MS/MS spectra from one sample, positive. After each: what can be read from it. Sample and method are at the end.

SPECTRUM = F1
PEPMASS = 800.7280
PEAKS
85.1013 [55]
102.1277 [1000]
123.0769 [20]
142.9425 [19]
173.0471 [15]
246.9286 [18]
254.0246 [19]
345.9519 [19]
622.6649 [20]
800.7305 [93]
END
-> No confident formula. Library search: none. Elutes at 715 s. CE 21.

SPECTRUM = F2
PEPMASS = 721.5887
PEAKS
187.2081 [6]
212.1456 [5]
333.1390 [5]
353.2450 [126] C22H34NaO2+
369.3512 [6] C27H45+
434.8468 [5]
551.3282 [12]
558.3257 [6]
607.3906 [16]
663.4520 [15]
721.5887 [1000] C49H78NaO2+ (precursor)
END
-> A weak lead: CE 22:5, C49H78O2, [M+Na]+. This ion alone may not settle the call. Elutes at 715 s. CE 21.

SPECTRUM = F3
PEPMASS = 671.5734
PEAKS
303.2292 [88] C18H32NaO2+
369.3514 [10] C27H45+
671.5733 [1000] C45H76NaO2+ (precursor)
END
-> A weak lead: CE 18:2, C45H76O2, [M+Na]+. Elutes at 716 s. CE 21.

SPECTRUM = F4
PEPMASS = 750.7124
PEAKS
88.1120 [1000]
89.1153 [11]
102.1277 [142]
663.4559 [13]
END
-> Tentative composition C51H92NO2+. The spectrum may be mixed. Elutes at 716 s. CE 21.

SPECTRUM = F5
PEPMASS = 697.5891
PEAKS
86.9490 [6]
102.1278 [10]
111.1438 [6]
149.0447 [10]
158.9640 [7]
185.9906 [8]
203.0852 [32] C16H11+
221.0858 [7]
225.0424 [8]
293.1683 [6]
295.1043 [8]
329.2454 [81] C20H34NaO2+
332.3154 [7]
369.1221 [16]
405.6730 [7]
523.7773 [6]
697.5887 [1000] C47H78NaO2+ (precursor)
END
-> Probably CE 20:3, C47H78O2, as [M+Na]+. This ion alone may not settle the call. Elutes at 716 s. CE 21.

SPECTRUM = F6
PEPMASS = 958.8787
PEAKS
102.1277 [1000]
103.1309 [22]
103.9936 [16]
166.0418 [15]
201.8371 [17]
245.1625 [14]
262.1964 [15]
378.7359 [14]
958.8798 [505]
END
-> Tentative composition C61H116NO6+. This scan alone may not settle the call. Elutes at 716 s. CE 21.

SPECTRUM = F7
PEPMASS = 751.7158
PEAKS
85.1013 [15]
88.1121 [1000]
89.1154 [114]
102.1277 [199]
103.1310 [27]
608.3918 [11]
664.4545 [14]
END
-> Tentative composition C51H92NO2+. What was isolated is the M+1 isotope of that ion. The spectrum may be mixed. Elutes at 717 s. CE 21.

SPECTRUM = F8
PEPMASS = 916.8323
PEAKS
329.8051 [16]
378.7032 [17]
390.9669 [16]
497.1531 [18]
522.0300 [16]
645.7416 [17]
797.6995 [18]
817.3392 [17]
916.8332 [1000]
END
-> Tentative composition C58H110NO6+. Elutes at 717 s. CE 21.

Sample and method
Organism: Homo sapiens; human cytomegalovirus
Acquired on: Thermo Orbitrap Exploris 240
Strain: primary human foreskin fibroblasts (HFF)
Time: 72 hours post infection
Material: cultured primary fibroblast cells
Treatment: HCMV infection with vehicle (water)
Method: positive mode, reversed phase C18
Sample metadata: dna synthesis inhibtor: H20 Time
Study: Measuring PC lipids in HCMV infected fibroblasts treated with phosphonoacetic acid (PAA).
